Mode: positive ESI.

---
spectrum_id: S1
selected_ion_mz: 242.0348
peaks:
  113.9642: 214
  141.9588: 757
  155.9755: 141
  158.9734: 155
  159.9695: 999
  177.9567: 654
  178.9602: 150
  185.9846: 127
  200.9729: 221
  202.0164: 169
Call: Reads as inorganic or metal-containing ion. Eluted at 29.0 min. Energy setting: 30.

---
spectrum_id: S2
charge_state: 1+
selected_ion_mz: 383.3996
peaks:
  57.0707: 507  # C4H9+
  69.0707: 604  # C5H9+
  71.0863: 476  # C5H11+
  81.0706: 457  # C6H9+
  83.0864: 687  # C6H11+
  95.0862: 462  # C7H11+
  97.1017: 945  # C7H13+
  111.1175: 460  # C8H15+
  349.3470: 440
  366.3735: 999  # C24H48NO+ (NH3 lost)
Call: Likely the lipid FA 24:1 amide (C24H47NO, [M+NH4]+). Eluted at 29.3 min. Energy setting: 30.

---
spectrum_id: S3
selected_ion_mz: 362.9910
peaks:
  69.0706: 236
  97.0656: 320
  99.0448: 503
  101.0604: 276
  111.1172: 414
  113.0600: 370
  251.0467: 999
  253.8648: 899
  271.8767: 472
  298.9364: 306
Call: No annotation. Eluted at 28.1 min. Energy setting: 30.

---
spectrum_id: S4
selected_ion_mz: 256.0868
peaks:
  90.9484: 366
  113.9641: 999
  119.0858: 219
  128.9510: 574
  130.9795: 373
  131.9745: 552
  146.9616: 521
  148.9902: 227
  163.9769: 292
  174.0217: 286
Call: Reads as iron adduct ion (FeC10H20N2O2+). Eluted at 28.3 min. Energy setting: 30.

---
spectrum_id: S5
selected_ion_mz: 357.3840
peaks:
  71.0863: 23
  87.0449: 28
  89.0603: 54
  115.0396: 86
  133.0866: 31
  340.3575: 999  # C22H46NO+ (NH3 lost)
  341.3612: 276
Call: Best ion formula, uncertain: C22H49N2O+. Eluted at 29.3 min. Energy setting: 30.

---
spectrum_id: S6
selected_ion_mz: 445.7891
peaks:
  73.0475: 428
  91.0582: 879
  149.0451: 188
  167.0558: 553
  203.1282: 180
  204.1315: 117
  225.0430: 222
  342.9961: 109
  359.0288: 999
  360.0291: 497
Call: Unknown. The spectrum may be mixed. Eluted at 29.2 min. Energy setting: 30.

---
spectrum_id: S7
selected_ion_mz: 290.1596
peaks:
  69.0707: 703  # C5H9+
  70.0737: 242
  101.0602: 211  # C5H9O2+
  111.1175: 999  # C8H15+
  112.1207: 678
  113.1241: 242
  169.0868: 442  # C9H13O3+
  226.9278: 156
  227.1286: 141  # C12H19O4+ (CH5NO2 lost)
  255.1229: 134  # C13H19O5+ (H2O + NH3 lost)
Call: Best ion formula, uncertain: C13H24NO6+. Eluted at 28.8 min. Energy setting: 30.

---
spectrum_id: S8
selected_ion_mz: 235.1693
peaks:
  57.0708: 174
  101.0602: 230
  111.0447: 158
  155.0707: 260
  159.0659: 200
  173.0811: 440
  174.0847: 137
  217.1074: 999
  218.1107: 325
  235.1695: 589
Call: Best ion formula, uncertain: C15H23O2+. This spectrum alone may not be enough to confirm it. Some main peaks are unassigned, so the spectrum may be mixed. Eluted at 28.7 min. Energy setting: 30.

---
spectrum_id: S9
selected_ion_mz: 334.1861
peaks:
  97.0651: 520  # C6H9O+
  101.0605: 708  # C5H9O2+
  109.0655: 514  # C7H9O+
  111.0811: 554  # C7H11O+
  111.1174: 599  # C8H15+
  113.0603: 639  # C6H9O2+
  149.0240: 771  # C8H5O3+
  169.0863: 642  # C9H13O3+
  232.9252: 999
  250.9344: 954
Call: Best ion formula, uncertain: C15H28NO7+. This spectrum alone may not be enough to confirm it. Eluted at 28.6 min. Energy setting: 30.

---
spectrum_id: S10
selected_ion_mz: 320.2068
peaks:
  59.0502: 34
  69.0707: 244  # C5H9+
  109.1017: 37
  111.1174: 999  # C8H15+
  112.1207: 88
  129.1279: 205  # C8H17O+
  149.0236: 61  # C8H5O3+
  199.1696: 142  # C12H23O2+
  215.1652: 36
Call: Ion C15H30NO6+, likely [M+NH4]+ of C15H26O6; structure open. The spectrum may be mixed. Eluted at 28.1 min. Energy setting: 30.

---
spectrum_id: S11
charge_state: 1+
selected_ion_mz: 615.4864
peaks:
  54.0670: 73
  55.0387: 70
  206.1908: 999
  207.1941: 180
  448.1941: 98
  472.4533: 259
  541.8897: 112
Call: Formula candidates: C34H68N2O5P+ 0.14. Eluted at 28.9 min. Energy setting: 30.

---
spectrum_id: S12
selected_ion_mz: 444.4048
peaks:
  57.0708: 123  # C4H9+
  71.0863: 169  # C5H11+
  73.0475: 126
  91.0581: 388
  139.1120: 244  # C9H15O+
  167.0557: 236
  185.1173: 100  # C10H17O3+
  203.1280: 999  # C10H19O4+
  204.1315: 120
  359.0285: 577
Call: [M+NH4]+ of C26H50O4; a weak lead is bis (2ethylhexyl) sebacate, CCCCC(CC)COC(=O)CCCCCCCCC(=O)OCC(CC)CCCC or something close to it. Class: Fatty Acyls. The spectrum may be mixed. Eluted at 29.2 min. Energy setting: 30.
Possible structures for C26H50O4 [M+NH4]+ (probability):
bis (2ethylhexyl) sebacate, CCCCC(CC)COC(=O)CCCCCCCCC(=O)OCC(CC)CCCC, p=15%
Dioctyl sebacate, CCCCCCCCOC(=O)CCCCCCCCC(=O)OCCCCCCCC, p=9%
10-(2-hexyldecoxy)-10-oxodecanoic acid, CCCCCCCCC(CCCCCC)COC(=O)CCCCCCCCC(=O)O, p=6%
bis(6-methylheptyl) decanedioate, CC(C)CCCCCOC(=O)CCCCCCCCC(=O)OCCCCCC(C)C, p=3%
bis(2-propylpentyl) decanedioate, CCCC(CCC)COC(=O)CCCCCCCCC(=O)OCC(CCC)CCC, p=3%
none of these, p=64%

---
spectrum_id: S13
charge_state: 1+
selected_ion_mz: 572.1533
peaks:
  184.0344: 316  # C12H8S+•
  185.0403: 65
  260.0649: 236
  261.0701: 69
  262.0810: 584  # C18H14S+•
  263.0858: 117
  293.0455: 999  # C18H13S2+
  294.0487: 209
  446.1158: 177  # C30H22S2+•
  447.1175: 58
Call: Best ion formula, uncertain: C36H30NS3+. Eluted at 29.2 min. Energy setting: 30.
Possible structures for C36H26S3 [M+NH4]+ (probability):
c1ccc(Sc2ccc(-c3ccc(Sc4ccc(-c5ccc(Sc6ccccc6)cc5)cc4)cc3)cc2)cc1, p=48%
none of these, p=52%

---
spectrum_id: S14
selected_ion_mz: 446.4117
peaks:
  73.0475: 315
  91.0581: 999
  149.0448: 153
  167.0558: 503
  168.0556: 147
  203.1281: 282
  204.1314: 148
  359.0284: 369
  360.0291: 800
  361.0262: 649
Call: Best ion formula, uncertain: C26H54NO4+. What was isolated is the M+2 isotope of that ion. The spectrum may be mixed. Eluted at 29.2 min. Energy setting: 30.

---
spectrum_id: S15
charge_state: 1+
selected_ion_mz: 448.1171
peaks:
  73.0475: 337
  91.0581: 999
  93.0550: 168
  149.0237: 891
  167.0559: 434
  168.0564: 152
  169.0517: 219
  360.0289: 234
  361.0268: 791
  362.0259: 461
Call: Reads as metal adduct ion. Eluted at 29.2 min. Energy setting: 30.

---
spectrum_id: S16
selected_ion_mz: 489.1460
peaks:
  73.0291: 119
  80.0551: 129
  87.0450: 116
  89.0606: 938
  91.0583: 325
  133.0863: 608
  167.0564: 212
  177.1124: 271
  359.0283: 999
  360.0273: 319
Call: Reads as magnesium adduct ion (MgC16H32NO12Cl+). The spectrum may be mixed. Eluted at 29.2 min. Energy setting: 30.

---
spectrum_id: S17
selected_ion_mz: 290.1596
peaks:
  69.0707: 779  # C5H9+
  70.0739: 299
  101.0602: 172  # C5H9O2+
  111.0448: 113  # C6H7O2+
  111.1175: 999  # C8H15+
  112.1206: 667
  113.1239: 302
  169.0862: 494  # C9H13O3+
  224.9284: 150
  227.1283: 237  # C12H19O4+ (CH5NO2 lost)
Call: Best ion formula, uncertain: C13H24NO6+. Eluted at 28.1 min. Energy setting: 30.

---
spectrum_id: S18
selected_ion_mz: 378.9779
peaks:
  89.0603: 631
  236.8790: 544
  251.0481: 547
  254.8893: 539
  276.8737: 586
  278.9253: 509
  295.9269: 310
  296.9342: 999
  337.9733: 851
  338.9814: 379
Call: Reads as inorganic or metal-containing ion. The spectrum may be mixed. Eluted at 28.5 min. Energy setting: 30.

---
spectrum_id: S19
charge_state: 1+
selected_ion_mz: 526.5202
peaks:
  57.0707: 794  # C4H9+
  69.0708: 862  # C5H9+
  71.0862: 713  # C5H11+
  83.0863: 732  # C6H11+
  85.1019: 702  # C6H13+
  95.0862: 502  # C7H11+
  97.1018: 870  # C7H13+
  109.1018: 655  # C8H13+
  111.1175: 577  # C8H15+
  123.1177: 999  # C9H15+
Call: Best ion formula, uncertain: C33H68NO3+. Class: Fatty Acyls. Eluted at 29.1 min. Energy setting: 30.

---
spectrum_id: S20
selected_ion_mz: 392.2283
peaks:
  57.0708: 107  # C4H9+
  71.0863: 131  # C5H11+
  149.0237: 999  # C8H5O3+
  150.0269: 189
  167.0342: 101  # C8H7O4+
  209.0814: 30
  268.1818: 25
Call: Best ion formula, uncertain: C18H34NO8+. This spectrum alone may not be enough to confirm it. The spectrum may be mixed. Eluted at 28.3 min. Energy setting: 30.

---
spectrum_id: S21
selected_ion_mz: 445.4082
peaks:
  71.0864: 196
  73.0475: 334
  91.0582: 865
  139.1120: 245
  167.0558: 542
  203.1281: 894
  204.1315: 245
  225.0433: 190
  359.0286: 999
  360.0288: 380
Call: Composition C26H54NO4+; not identified further. What was isolated is the M+1 isotope of that ion. The spectrum may be mixed. Eluted at 29.2 min. Energy setting: 30.

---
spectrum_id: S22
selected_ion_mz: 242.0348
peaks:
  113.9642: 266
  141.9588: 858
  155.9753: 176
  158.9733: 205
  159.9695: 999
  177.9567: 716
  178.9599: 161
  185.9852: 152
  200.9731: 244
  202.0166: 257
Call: Reads as inorganic or metal-containing ion. Eluted at 28.3 min. Energy setting: 30.

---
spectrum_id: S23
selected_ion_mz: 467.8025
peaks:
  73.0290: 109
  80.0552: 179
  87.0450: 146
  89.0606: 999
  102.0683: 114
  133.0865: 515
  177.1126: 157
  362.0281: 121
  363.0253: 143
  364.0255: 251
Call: No confident match or formula. The spectrum may be mixed. Eluted at 29.3 min. Energy setting: 30.

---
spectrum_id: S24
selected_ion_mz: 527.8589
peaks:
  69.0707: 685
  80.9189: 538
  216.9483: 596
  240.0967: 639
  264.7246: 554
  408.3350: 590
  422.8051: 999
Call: Reads as inorganic or metal-containing ion. This scan alone may not settle the call. Eluted at 28.1 min. Energy setting: 30.

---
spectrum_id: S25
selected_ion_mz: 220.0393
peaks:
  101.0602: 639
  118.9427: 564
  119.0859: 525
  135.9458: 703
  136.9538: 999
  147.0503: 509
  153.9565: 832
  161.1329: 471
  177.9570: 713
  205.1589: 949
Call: Reads as iron adduct ion (FeC7H16O4+). Eluted at 29.0 min. Energy setting: 30.

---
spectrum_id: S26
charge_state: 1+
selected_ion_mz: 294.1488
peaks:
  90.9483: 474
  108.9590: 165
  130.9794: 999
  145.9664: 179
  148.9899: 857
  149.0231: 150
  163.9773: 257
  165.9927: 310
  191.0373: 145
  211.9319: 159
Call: Reads as iron adduct ion (FeC12H30O4+). Eluted at 28.6 min. Energy setting: 30.

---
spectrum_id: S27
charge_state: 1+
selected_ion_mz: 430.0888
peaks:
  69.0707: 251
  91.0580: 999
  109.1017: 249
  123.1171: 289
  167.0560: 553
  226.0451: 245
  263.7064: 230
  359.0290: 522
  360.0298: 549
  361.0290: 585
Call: Not annotated. Eluted at 29.3 min. Energy setting: 30.

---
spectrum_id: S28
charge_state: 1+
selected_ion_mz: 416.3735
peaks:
  57.0704: 129  # C4H9+
  71.0862: 225  # C5H11+
  85.1018: 187  # C6H13+
  101.0604: 730  # C5H9O2+
  111.0449: 787  # C6H7O2+
  129.0550: 999  # C6H9O3+
  138.1348: 106
  147.0660: 503  # C6H11O4+
  153.8472: 107
  211.8191: 109
Call: Ion C24H50NO4+, likely [M+NH4]+ of C24H46O4; structure open. Class: Fatty Acyls. Eluted at 28.5 min. Energy setting: 30.
Possible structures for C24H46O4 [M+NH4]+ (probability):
bis(7-methyloctyl) hexanedioate, CC(C)CCCCCCOC(=O)CCCCC(=O)OCCCCCCC(C)C, p=10%
dinonyl hexanedioate, CCCCCCCCCOC(=O)CCCCC(=O)OCCCCCCCCC, p=4%
none of these, p=86%

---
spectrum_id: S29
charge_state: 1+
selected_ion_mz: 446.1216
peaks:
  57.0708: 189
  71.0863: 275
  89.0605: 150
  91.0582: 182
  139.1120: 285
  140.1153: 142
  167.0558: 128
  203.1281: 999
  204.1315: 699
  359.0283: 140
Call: No confident match or formula. The spectrum may be mixed. Eluted at 29.1 min. Energy setting: 30.

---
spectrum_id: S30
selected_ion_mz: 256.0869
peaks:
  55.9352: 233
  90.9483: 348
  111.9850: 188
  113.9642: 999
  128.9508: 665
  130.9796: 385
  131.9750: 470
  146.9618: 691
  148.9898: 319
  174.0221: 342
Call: Reads as iron adduct ion (FeC10H20N2O2+). Eluted at 28.7 min. Energy setting: 30.

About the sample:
Source given for the study: Reticulitermes speratus
MS platform: Q Exactive
Sample metadata: isolate: QF_MT552; tissue: Queen food; organism: Reticulitermes speratus
